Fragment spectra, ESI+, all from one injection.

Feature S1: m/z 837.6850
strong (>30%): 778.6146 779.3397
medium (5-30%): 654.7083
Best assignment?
Likely formula C47H95N2O6P ([M+Na]+, ion C47H95N2NaO6P+). Class: Sphingolipids. This scan alone may not settle the call. Estimated probability 0.92. RT = 1464 s.
Peaks: 778.6146 C44H86NNaO6P+ (C3H9N lost)

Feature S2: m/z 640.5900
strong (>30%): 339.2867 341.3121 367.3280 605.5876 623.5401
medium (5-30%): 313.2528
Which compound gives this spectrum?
Composition C39H78NO5+; not identified further. Some main peaks are unassigned, so the spectrum may be mixed. RT = 1465 s

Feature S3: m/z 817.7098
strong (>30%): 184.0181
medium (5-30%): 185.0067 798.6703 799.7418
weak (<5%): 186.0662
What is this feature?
Ion formula probably C47H96N2O6P+. The selected precursor is its M+2 isotope peak. RT = 1466 s

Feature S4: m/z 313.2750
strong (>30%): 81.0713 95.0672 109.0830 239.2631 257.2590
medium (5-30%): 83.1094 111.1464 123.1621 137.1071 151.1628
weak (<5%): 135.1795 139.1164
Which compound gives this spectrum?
Composition C19H37O3+; not identified further. This scan alone may not settle the call. Some main peaks are unassigned, so the spectrum may be mixed. RT = 1466 s

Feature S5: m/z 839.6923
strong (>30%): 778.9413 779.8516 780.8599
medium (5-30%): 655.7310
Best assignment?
Composition C47H95N2NaO6P+; not identified further. The selected precursor is its M+2 isotope peak. RT = 1470 s

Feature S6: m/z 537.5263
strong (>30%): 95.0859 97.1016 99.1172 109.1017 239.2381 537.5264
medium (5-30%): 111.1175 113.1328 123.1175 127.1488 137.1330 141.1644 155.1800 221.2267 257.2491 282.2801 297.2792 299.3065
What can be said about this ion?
Candidate ion formulas, none certain: C35H69O3+ (92% of fragment height). Top candidate: [M+H]+ of C35H68O3. Assuming C35H69O3+: main product ions: 297.2792 C19H37O2+, 257.2491 C16H33O2+, 239.2381 C16H31O+, 221.2267 C16H29+, 155.1800 C11H23+, 141.1644 C10H21+, 137.1330 C10H17+, 127.1488 C9H19+, 123.1175 C9H15+, 113.1328 C8H17+, 111.1175 C8H15+, 109.1017 C8H13+, 99.1172 C7H15+, 97.1016 C7H13+, 95.0859 C7H11+. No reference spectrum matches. RT = 1471 s

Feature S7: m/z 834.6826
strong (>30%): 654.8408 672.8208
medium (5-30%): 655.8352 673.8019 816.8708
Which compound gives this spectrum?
Ion formula probably C48H93NNaO8+. Another ion of the same compound would help confirm this. RT = 1473 s

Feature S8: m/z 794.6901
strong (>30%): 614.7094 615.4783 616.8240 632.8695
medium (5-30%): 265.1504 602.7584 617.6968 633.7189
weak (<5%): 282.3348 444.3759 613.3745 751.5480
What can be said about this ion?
Ion formula probably C48H92NO7+. Some main peaks are unassigned, so the spectrum may be mixed. RT = 1474 s

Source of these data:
Organism or sample type: Homo sapiens
Acquired on: LTQ Orbitrap Velos
Sample metadata: treatment: viral protein M plasmid; time: 48 h; strain: HEK293T; material: cells
Dataset: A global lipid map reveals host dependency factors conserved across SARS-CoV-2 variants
